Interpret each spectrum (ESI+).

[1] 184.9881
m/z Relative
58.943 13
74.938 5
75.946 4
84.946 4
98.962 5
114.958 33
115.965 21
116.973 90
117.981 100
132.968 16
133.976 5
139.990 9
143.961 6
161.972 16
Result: Reads as inorganic or metal-containing ion. (p = 0.80). tR 7.9 min.

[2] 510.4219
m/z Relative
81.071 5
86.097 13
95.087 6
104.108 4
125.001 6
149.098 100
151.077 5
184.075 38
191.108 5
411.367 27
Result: Small ions: 95.087 C7H11+, 86.097 C5H12N+, 81.071 C6H9+. tR 7.9 min.

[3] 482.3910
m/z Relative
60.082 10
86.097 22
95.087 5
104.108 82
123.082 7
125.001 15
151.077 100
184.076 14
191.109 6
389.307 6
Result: Small ions: 104.108 C5H14NO+, 86.097 C5H12N+, 60.082 C3H10N+. tR 7.9 min.

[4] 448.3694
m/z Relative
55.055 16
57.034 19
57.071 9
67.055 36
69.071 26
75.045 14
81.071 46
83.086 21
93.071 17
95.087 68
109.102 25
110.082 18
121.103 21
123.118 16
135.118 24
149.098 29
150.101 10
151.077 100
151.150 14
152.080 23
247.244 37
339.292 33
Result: Composition C24H50NO6+; not identified further. (p = 0.96). tR 7.9 min.

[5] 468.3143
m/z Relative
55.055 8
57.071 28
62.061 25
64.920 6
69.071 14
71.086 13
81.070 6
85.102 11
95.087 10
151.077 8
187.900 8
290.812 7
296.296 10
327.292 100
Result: Composition C22H47NO7P+; not identified further. This scan alone may not settle the call. (p = 0.92). tR 7.9 min.

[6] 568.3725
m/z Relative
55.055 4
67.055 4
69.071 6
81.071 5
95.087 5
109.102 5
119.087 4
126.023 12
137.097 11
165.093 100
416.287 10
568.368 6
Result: C31H54NO6S+; most likely C31H53NO6S as [M+H]+. No structure assigned. Class: Prenol lipids. This scan alone may not settle the call. (p = 0.80). tR 7.9 min.
Ranked candidates for C31H53NO6S [M+H]+: 0.16 Cc1c(C)c2c(c(C)c1O)CCC(C)(CCCC(C)CCCC(C)CCCC(C)C(=O)NCCS(=O)(=O)O)O2 (in silico); 0.84 something else

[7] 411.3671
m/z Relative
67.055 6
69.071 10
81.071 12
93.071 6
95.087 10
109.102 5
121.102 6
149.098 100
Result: Small ions: 95.087 C7H11+, 81.071 C6H9+, 69.071 C5H9+. tR 7.8 min.

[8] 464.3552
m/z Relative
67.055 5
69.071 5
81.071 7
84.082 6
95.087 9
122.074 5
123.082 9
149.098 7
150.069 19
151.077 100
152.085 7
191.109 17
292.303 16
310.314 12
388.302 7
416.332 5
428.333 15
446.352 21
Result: Losses from the precursor: 2 H2O to 428.333. Small ions: 123.082 C8H11O+, 95.087 C7H11+, 81.071 C6H9+. tR 7.9 min.

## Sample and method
Organism: Mus musculus
Instrument: Q Exactive
Study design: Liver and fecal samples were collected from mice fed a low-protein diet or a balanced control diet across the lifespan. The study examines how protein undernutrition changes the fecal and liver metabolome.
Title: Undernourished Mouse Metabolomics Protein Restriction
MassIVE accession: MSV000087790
